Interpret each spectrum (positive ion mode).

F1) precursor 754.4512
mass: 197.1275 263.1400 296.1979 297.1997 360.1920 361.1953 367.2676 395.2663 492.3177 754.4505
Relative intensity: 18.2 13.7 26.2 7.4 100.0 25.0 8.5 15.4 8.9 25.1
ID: Ion formula probably C39H60N7O8+. Confidence 0.69. Eluted at 251 s.
Fragment ions: 754.4505 = C39H60N7O8+ precursor; 197.1275 = C10H17N2O2+
Structure candidates for C39H59N7O8 [M+H]+, most likely first: 0.07 CC(C)C(NC(=O)C1CCCN1)C(=O)NC(C(=O)NC(C(=O)N1CCCC1C(=O)N1CCCC1C(=O)NC(Cc1ccccc1)C(=O)O)C(C)C)C(C)C (in silico); 0.03 CC(C)C(N)C(=O)N1CCCC1C(=O)NC(C(=O)NC(C(=O)N1CCCC1C(=O)N1CCCC1C(=O)NC(Cc1ccccc1)C(=O)O)C(C)C)C(C)C (in silico); 0.90 something else

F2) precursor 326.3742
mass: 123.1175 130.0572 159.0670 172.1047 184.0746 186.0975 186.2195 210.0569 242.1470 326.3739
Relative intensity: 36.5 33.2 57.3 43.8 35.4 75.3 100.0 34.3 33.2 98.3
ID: Fragments with one fitting formula: 123.1175 C9H15+. Eluted at 472 s.

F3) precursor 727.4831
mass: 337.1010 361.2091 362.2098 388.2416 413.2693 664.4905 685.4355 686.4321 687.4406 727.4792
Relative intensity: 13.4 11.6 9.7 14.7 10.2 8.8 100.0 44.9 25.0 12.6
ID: Mass differences fit C3H6 to 685.4355. Eluted at 592 s.

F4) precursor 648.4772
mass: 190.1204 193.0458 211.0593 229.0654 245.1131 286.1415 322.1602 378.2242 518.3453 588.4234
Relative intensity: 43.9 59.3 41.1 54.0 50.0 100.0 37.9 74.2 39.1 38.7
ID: Unassigned. Eluted at 662 s.

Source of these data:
Source: Pseudomonas aeruginosa
Instrument: maXis
Preparation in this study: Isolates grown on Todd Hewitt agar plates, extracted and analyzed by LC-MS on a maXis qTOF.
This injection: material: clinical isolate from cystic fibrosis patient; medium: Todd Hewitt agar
Study: CF Strains Todd Hewitt Agar
